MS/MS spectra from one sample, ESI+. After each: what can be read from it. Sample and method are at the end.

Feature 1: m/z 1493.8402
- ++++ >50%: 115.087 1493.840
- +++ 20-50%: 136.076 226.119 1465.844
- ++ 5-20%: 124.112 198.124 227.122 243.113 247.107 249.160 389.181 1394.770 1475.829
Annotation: Tentatively CCCCCCCCCCCCCCCC(O)CC(=O)NC(CCC(=O)O)C(=O)NC(CCCN)C(=O)NC1Cc2ccc(cc2)OC(=O)C(C(C)CC)NC(=O)C(Cc2ccc(O)cc2)NC(=O)C(CCC(N)=O)NC(=O)C2CCCN2C(=O)C(C)NC(=O)C(CCC(=O)O)NC(=O)C(C(C)O)NC1=O or a related isomer (C74H114N12O20, [M+H]+). Class: Peptidomimetics. The selected precursor is its M+2 isotope peak. Confidence 0.52. RT 304 s.

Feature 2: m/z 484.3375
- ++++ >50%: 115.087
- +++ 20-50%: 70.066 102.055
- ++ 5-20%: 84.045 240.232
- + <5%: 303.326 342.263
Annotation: Ion C25H46N3O6+, likely [M+H]+ of C25H45N3O6; structure open. Confidence 0.71. RT 314 s.
Peak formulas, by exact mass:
  70.066 = C4H8N+
  84.045 = C4H6NO+
  102.055 = C4H8NO2+
  115.087 = C5H11N2O+
  240.232 = C15H30NO+

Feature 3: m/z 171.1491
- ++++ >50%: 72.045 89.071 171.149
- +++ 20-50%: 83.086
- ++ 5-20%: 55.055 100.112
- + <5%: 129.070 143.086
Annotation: Ion C9H19N2O+, likely [M+H]+ of C9H18N2O; structure open. Confidence 0.90. RT 317 s.
Structure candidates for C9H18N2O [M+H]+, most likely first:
  3-Cyclohexyl-1,1-dimethylurea, CN(C)C(=O)NC1CCCCC1, p=0.28
  other, p=0.72
Peak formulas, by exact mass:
  55.055 = C4H7+
  72.045 = C3H6NO+ (C6H13N lost)
  83.086 = C6H11+ (C3H8N2O lost)
  89.071 = C3H9N2O+ (C6H10 lost)
  100.112 = C6H14N+ (C3H5NO lost)
  171.149 = C9H19N2O+ (precursor)

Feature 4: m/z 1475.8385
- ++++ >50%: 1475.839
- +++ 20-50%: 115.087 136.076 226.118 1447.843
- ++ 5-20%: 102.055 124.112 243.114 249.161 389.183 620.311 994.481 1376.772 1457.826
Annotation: Ion C74H115N12O19+, likely [M+H]+ of C74H114N12O19; structure open. Confidence 0.95. RT 320 s.
Structure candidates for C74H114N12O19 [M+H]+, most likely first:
  SNA-60-367-17, CCC(C)C1N=C(O)C(Cc2ccc(O)cc2)N=C(O)C(CCC(N)=O)N=C(O)C2CCCN2C(=O)C(C(C)C)N=C(O)C(CCC(=O)O)N=C(O)C(C(C)O)N=C(O)C(NC(=O)C(CCCN)NC(=O)C(CCC(=O)O)NC(=O)CCCCCCCCCCCCC(C)C)Cc2ccc(cc2)OC1=O, p=0.19
  SNA-60-367-18, CCCCCCCCCCCCCCCC(=O)NC(CCC(=O)O)C(=O)NC(CCCN)C(=O)NC1Cc2ccc(cc2)OC(=O)C(C(C)CC)N=C(O)C(Cc2ccc(O)cc2)N=C(O)C(CCC(N)=O)N=C(O)C2CCCN2C(=O)C(C(C)C)N=C(O)C(CCC(=O)O)N=C(O)C(C(C)O)N=C1O, p=0.16
  other, p=0.65
Peak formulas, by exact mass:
  102.055 = C4H8NO2+
  115.087 = C5H11N2O+
  124.112 = C8H14N+
  136.076 = C8H10NO+
  226.118 = C10H16N3O3+
  243.114 = C14H15N2O2+
  249.161 = C14H21N2O2+
  1376.772 = C69H106N11O18+ (C5H9NO lost)
  1447.843 = C73H115N12O18+ (CO lost)
  1475.839 = C74H115N12O19+ (precursor)

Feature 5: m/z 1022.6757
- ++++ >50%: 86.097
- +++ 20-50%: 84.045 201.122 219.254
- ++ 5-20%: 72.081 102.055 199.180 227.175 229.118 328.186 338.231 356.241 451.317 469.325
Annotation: Ion C52H92N7O13+, likely [M+H]+ of C52H91N7O13; structure open. Class: Peptidomimetics. Confidence 0.94. RT 322 s.
Structure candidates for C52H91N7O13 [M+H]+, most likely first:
  Surfactin B, CC(C)CCCCCCCCC1CC(=O)NC(CCC(=O)O)C(=O)NC(CC(C)C)C(=O)NC(CC(C)C)C(=O)NC(C(C)C)C(=O)NC(CC(=O)O)C(=O)NC(CC(C)C)C(=O)NC(CC(C)C)C(=O)O1, p=0.30
  CCC(C)CCCCCCCC1CC(=O)NC(CCC(=O)O)C(=O)NC(CC(C)C)C(=O)NC(CC(C)C)C(=O)NC(C(C)C)C(=O)NC(CC(=O)O)C(=O)NC(CC(C)C)C(=O)NC(CC(C)C)C(=O)O1, p=0.13
  CCC(C)C1NC(=O)C(CC(C)C)NC(=O)C(CC(=O)O)NC(=O)C(C(C)C)NC(=O)C(CC(C)C)NC(=O)C(CC(C)C)NC(=O)C(CCC(=O)O)NC(=O)CC(CCCCCCCCC(C)C)OC1=O, p=0.12
  Surfactin, CCCCCCCCCCCC1CC(=O)NC(CCC(=O)O)C(=O)NC(CC(C)C)C(=O)NC(CC(C)C)C(=O)NC(C(C)C)C(=O)NC(CC(=O)O)C(=O)NC(CC(C)C)C(=O)NC(CC(C)C)C(=O)O1, p=0.10
  other, p=0.35
Peak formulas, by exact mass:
  72.081 = C4H10N+
  84.045 = C4H6NO+
  86.097 = C5H12N+
  102.055 = C4H8NO2+
  199.180 = C11H23N2O+
  227.175 = C12H23N2O2+
  229.118 = C8H15N5O3+•
  338.231 = C15H28N7O2+
  451.317 = C25H43N2O5+

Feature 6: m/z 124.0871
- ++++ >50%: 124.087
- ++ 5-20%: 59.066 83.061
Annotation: Ion formula C6H10N3+; adduct and structure open. A better scan would help confirm this. Confidence 0.95. RT 323 s.
Peak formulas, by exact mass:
  83.061 = C4H7N2+ (C2H3N lost)
  124.087 = C6H10N3+ (precursor)

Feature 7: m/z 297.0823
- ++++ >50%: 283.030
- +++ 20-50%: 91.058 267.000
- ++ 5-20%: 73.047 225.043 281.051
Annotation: Likely iron adduct ion: FeC10H25O4S+. Confidence 0.68. RT 324 s.

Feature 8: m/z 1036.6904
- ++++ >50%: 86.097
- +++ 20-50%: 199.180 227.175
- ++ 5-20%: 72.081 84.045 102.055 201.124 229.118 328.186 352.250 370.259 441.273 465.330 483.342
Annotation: Ion C53H94N7O13+, likely [M+H]+ of C53H93N7O13; structure open. Confidence 1.00. RT 324 s.
Structure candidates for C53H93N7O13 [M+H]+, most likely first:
  Surfactin C, CC(C)CCCCCCCCCC1CC(O)=NC(CCC(=O)O)C(O)=NC(CC(C)C)C(O)=NC(CC(C)C)C(O)=NC(C(C)C)C(O)=NC(CC(=O)O)C(O)=NC(CC(C)C)C(O)=NC(CC(C)C)C(=O)O1, p=0.30
  CCCCCCCCCCCCC1CC(=O)NC(CCC(=O)O)C(=O)NC(CC(C)C)C(=O)NC(CC(C)C)C(=O)NC(C(C)C)C(=O)NC(CC(=O)O)C(=O)NC(CC(C)C)C(=O)NC(CC(C)C)C(=O)O1, p=0.15
  CC(C)CCCCCCCCCCC1OC(=O)C(CC(C)C)NC(=O)C(CC(C)C)NC(=O)C(CC(=O)O)NC(=O)C(C(C)C)NC(=O)C(CC(C)C)NC(=O)C(CC(C)C)NC(=O)C(CCC(=O)O)NC1=O, p=0.07
  CCC(C)CCCCCCCCC1CC(O)=NC(CCC(=O)O)C(O)=NC(CC(C)C)C(O)=NC(CC(C)C)C(O)=NC(C(C)C)C(O)=NC(CC(=O)O)C(O)=NC(CC(C)C)C(O)=NC(CC(C)C)C(=O)O1, p=0.06
  CCC(C)CCCCCCCCC1CC(=O)NC(CCC(=O)O)C(=O)NC(CC(C)C)C(=O)NC(CC(C)C)C(=O)NC(C(C)C)C(=O)NC(CC(=O)O)C(=O)NC(CC(C)C)C(=O)NC(C(C)CC)C(=O)O1, p=0.05
  other, p=0.37
Peak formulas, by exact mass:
  72.081 = C4H10N+
  84.045 = C4H6NO+
  86.097 = C5H12N+
  102.055 = C4H8NO2+
  199.180 = C11H23N2O+
  201.124 = C9H17N2O3+
  227.175 = C12H23N2O2+
  229.118 = C10H17N2O4+
  328.186 = C13H24N6O4+•
  370.259 = C20H36NO5+
  441.273 = C21H37N4O6+

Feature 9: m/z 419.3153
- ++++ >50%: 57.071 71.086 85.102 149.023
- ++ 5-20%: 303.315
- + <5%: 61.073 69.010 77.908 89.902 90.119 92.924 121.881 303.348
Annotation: Ion C26H43O4+, likely [M+H]+ of C26H42O4; structure open. Confidence 0.97. RT 325 s.
Structure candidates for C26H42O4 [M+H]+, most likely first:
  Diisononyl phthalate, CC(C)CCCCCCOC(=O)c1ccccc1C(=O)OCCCCCCC(C)C, p=0.30
  Bis(3,5,5-trimethylhexyl) phthalate, CC(CCOC(=O)c1ccccc1C(=O)OCCC(C)CC(C)(C)C)CC(C)(C)C, p=0.05
  bis(2,4-dimethylheptyl) benzene-1,2-dicarboxylate, CCCC(C)CC(C)COC(=O)c1ccccc1C(=O)OCC(C)CC(C)CCC, p=0.03
  other, p=0.62
Peak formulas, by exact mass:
  57.071 = C4H9+
  71.086 = C5H11+
  85.102 = C6H13+
  149.023 = C8H5O3+

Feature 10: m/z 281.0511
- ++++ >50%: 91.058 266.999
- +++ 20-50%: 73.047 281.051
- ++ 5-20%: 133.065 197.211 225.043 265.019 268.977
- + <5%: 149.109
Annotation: Likely siloxane background ion. Confidence 0.95. RT 325 s.

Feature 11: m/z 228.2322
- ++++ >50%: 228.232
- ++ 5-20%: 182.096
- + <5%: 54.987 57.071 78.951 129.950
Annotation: Best ion formula, uncertain: C14H30NO+. RT 326 s.

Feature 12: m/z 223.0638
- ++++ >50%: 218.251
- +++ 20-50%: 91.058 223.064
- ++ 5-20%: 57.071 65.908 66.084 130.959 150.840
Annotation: Likely metal adduct ion. A better scan would help confirm this. Confidence 0.82. RT 329 s.

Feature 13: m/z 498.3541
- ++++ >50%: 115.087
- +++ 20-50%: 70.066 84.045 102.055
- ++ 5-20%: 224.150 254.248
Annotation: Best ion formula, uncertain: C26H48N3O6+. Confidence 0.82. RT 329 s.
Peak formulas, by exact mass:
  70.066 = C4H8N+
  84.045 = C4H6NO+
  102.055 = C4H8NO2+
  115.087 = C5H11N2O+
  224.150 = C9H22NO5+
  254.248 = C16H32NO+

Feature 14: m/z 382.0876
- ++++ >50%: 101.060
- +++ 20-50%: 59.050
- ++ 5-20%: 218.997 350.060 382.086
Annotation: Fragments with one fitting formula: 101.060 C5H9O2+, 59.050 C3H7O+. RT 331 s.

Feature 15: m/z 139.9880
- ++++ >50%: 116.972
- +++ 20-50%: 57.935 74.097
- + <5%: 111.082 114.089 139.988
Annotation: Likely inorganic or metal-containing ion. Confidence 0.80. RT 332 s.

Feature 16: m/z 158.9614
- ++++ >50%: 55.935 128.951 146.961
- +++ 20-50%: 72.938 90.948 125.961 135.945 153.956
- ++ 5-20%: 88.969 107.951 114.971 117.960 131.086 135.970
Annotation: Likely inorganic or metal-containing ion. Confidence 0.80. RT 333 s.

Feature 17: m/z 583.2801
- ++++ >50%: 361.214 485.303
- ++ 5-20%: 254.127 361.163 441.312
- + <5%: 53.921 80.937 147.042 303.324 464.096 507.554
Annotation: Best ion formula, uncertain: C31H45NaO7P+. Confidence 0.61. RT 335 s.
Peak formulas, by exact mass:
  147.042 = C7H8NaO2+
  441.312 = C30H42NaO+
  485.303 = C31H42NaO3+ (H3PO4 lost)

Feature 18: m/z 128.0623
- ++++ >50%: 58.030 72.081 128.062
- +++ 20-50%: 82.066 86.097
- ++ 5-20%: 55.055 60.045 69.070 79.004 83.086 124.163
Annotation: No confident match or formula. RT 336 s.

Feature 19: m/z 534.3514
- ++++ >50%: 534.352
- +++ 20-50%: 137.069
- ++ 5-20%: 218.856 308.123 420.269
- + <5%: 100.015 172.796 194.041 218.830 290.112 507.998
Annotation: Ion C27H49N3NaO6+, likely [M+Na]+ of C27H49N3O6; structure open. This ion alone may not settle the call. Confidence 0.86. RT 338 s.
Peak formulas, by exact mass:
  137.069 = C5H10N2NaO+
  194.041 = C4H8N3O6+
  290.112 = C12H17N3NaO4+
  308.123 = C12H19N3NaO5+
  534.352 = C27H49N3NaO6+ (precursor)

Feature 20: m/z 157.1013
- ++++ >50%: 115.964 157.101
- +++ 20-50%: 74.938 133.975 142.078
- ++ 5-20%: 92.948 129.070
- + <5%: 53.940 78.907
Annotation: Best ion formula, uncertain: C12H13+. RT 339 s.

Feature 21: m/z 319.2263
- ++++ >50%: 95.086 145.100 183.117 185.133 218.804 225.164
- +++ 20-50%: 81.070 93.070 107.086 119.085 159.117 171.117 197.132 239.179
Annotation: Best ion formula, uncertain: C20H31O3+. Confidence 0.80. RT 341 s.
Structure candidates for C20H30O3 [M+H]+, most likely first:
  CC1=CC(=O)C(=O)C(C)CC(CO)C(C)CC2C=C(C)C2CC1, p=0.10
  other, p=0.90
Peak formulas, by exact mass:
  81.070 = C6H9+
  93.070 = C7H9+
  95.086 = C7H11+
  107.086 = C8H11+
  119.085 = C9H11+
  145.100 = C11H13+
  159.117 = C12H15+
  171.117 = C13H15+
  185.133 = C14H17+
  225.164 = C17H21+ (C3H10O3 lost)

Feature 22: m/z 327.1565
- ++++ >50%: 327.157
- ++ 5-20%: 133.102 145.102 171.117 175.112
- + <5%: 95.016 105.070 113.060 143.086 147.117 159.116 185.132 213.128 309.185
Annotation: Best ion formula, uncertain: C18H24NaO4+. Confidence 0.75. RT 341 s.
Structure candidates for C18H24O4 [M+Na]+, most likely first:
  C=C(C)C(=O)OC12CC3CC(C1)CC(OC(=O)C(=C)C)(C3)C2, p=0.22
  other, p=0.78
Peak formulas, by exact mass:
  105.070 = C8H9+
  113.060 = C6H9O2+
  133.102 = C10H13+
  143.086 = C11H11+
  145.102 = C11H13+
  147.117 = C11H15+
  159.116 = C12H15+
  171.117 = C13H15+
  175.112 = C12H15O+
  185.132 = C14H17+
  213.128 = C15H17O+
  327.157 = C18H24NaO4+ (precursor)

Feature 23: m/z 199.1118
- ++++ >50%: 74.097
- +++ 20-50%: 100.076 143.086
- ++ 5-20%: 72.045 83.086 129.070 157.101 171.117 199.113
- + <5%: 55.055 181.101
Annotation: Ion formula C14H15O+; adduct and structure open. A better scan would help confirm this. Much of the strong signal is not assigned to this ion. RT 343 s.

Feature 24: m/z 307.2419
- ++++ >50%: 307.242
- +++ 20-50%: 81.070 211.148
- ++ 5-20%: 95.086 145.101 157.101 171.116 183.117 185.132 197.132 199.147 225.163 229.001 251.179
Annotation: Precursor loses C4H8 to 251.179. Fragments with one fitting formula: 157.101 C12H13+, 145.101 C11H13+, 95.086 C7H11+, 81.070 C6H9+. RT 344 s.

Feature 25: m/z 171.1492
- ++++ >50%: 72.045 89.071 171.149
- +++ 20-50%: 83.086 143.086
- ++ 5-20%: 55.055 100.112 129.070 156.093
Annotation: Ion C9H19N2O+, likely [M+H]+ of C9H18N2O; structure open. Confidence 0.90. RT 344 s.
Structure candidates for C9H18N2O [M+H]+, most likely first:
  3-Cyclohexyl-1,1-dimethylurea, CN(C)C(=O)NC1CCCCC1, p=0.48
  other, p=0.52
Peak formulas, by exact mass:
  55.055 = C4H7+
  72.045 = C3H6NO+ (C6H13N lost)
  83.086 = C6H11+ (C3H8N2O lost)
  89.071 = C3H9N2O+ (C6H10 lost)
  100.112 = C6H14N+ (C3H5NO lost)
  171.149 = C9H19N2O+ (precursor)

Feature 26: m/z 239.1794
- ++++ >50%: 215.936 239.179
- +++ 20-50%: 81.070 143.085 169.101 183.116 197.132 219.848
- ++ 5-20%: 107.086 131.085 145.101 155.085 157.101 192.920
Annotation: Best ion formula, uncertain: C18H23+. Confidence 0.70. RT 344 s.
Peak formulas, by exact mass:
  81.070 = C6H9+
  107.086 = C8H11+
  131.085 = C10H11+
  143.085 = C11H11+ (C7H12 lost)
  145.101 = C11H13+ (C7H10 lost)
  155.085 = C12H11+ (C6H12 lost)
  157.101 = C12H13+ (C6H10 lost)
  169.101 = C13H13+ (C5H10 lost)
  183.116 = C14H15+ (C4H8 lost)
  239.179 = C18H23+ (precursor)

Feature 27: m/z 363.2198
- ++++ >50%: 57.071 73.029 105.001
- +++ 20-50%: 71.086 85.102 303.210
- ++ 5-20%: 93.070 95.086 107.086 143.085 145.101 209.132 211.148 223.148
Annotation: Best ion formula, uncertain: C18H35O5S+. A better scan would help confirm this. Confidence 0.78. RT 346 s.
Structure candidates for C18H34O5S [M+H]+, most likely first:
  CCCCCCCCCCCCOC(=O)CCS(=O)CCC(=O)O (in silico), p=0.12
  other, p=0.88
Peak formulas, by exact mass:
  57.071 = C4H9+
  71.086 = C5H11+
  73.029 = C3H5O2+
  85.102 = C6H13+
  93.070 = C7H9+
  95.086 = C7H11+
  105.001 = C3H5O2S+
  107.086 = C8H11+
  143.085 = C11H11+
  145.101 = C11H13+
  211.148 = C16H19+

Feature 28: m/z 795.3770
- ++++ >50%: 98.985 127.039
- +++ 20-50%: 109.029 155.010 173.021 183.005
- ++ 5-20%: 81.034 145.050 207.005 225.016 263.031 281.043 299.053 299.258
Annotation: Best ion formula, uncertain: C33H64O19P+. Confidence 0.54. RT 346 s.
Peak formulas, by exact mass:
  81.034 = C5H5O+
  98.985 = H4O4P+
  109.029 = C6H5O2+
  127.039 = C6H7O3+
  145.050 = C6H9O4+
  155.010 = C3H8O5P+
  173.021 = C3H10O6P+
  183.005 = C4H8O6P+
  207.005 = C6H8O6P+
  225.016 = C6H10O7P+
  263.031 = C9H12O7P+
  281.043 = C9H14O8P+
  299.053 = C9H16O9P+
  299.258 = C18H35O3+

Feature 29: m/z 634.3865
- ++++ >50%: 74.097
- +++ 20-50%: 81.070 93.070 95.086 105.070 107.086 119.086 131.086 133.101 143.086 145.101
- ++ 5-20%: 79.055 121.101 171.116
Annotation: Tentative formulas, best first: C35H57NO7P+, score 0.72. If right, neutral C35H56NO7P, [M+H]+. If C35H57NO7P+: fragment formulas: 171.116 C13H15+, 145.101 C11H13+, 143.086 C11H11+, 133.101 C10H13+, 131.086 C10H11+, 121.101 C9H13+, 119.086 C9H11+, 107.086 C8H11+, 105.070 C8H9+, 95.086 C7H11+, 93.070 C7H9+, 81.070 C6H9+, 79.055 C6H7+, 74.097 C4H12N+. RT 346 s.

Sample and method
Organisms in the study include: Botrytis cinerea, Bacillus subtilis
Acquired on: Q Exactive HF
Run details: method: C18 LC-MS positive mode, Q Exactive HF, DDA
Study: Botrytis-Bacillus - Interaction
Keywords: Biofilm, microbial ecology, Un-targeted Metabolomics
